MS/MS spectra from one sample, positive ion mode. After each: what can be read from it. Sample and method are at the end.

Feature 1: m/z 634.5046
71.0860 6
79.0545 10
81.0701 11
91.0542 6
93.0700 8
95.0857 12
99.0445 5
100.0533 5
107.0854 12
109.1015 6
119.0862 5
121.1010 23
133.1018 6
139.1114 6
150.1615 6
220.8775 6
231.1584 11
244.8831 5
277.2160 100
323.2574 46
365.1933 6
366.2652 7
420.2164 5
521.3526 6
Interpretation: Formula candidates: C38H68NO6+ 0.77. If right, neutral C38H64O6, [M+NH4]+. Assuming C38H68NO6+: fragment formulas: 366.2652 C21H36NO4+, 323.2574 C20H35O3+, 277.2160 C18H29O2+, 231.1584 C12H23O4+, 139.1114 C9H15O+, 133.1018 C10H13+, 121.1010 C9H13+, 119.0862 C9H11+, 109.1015 C8H13+, 107.0854 C8H11+, 99.0445 C5H7O2+, 95.0857 C7H11+, 93.0700 C7H9+, 91.0542 C7H7+, 81.0701 C6H9+, 79.0545 C6H7+, 71.0860 C5H11+. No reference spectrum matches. RT 15.4 min.

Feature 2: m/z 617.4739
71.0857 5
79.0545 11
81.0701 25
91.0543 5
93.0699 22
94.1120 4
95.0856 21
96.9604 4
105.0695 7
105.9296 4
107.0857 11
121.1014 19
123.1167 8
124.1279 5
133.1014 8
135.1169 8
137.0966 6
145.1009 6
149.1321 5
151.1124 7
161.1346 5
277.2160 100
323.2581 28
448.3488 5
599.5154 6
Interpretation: By mass alone: 151.1124 C10H15O+, 149.1321 C11H17+, 145.1009 C11H13+, 137.0966 C9H13O+, 135.1169 C10H15+, 133.1014 C10H13+, 123.1167 C9H15+, 121.1014 C9H13+, 107.0857 C8H11+, 105.0695 C8H9+, 95.0856 C7H11+, 93.0699 C7H9+, 91.0543 C7H7+, 81.0701 C6H9+, 79.0545 C6H7+. Formula candidates: C33H65N2O8+ 0.17. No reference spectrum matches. RT 15.4 min.

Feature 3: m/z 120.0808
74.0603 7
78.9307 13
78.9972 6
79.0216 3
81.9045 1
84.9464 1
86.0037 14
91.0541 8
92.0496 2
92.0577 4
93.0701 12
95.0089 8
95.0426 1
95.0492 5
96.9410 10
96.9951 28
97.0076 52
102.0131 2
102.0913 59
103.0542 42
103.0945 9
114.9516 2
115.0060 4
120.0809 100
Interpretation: Tentative composition C8H10N+. Possibly formed in the source. RT 15.6 min.

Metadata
Organism: Solanum lycopersicum
MS platform: Q Exactive
Material: Roots
Extract: methanol-water (1:1)
Method: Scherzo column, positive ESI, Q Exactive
Study: Tomato Endophyte Positive Mode
MassIVE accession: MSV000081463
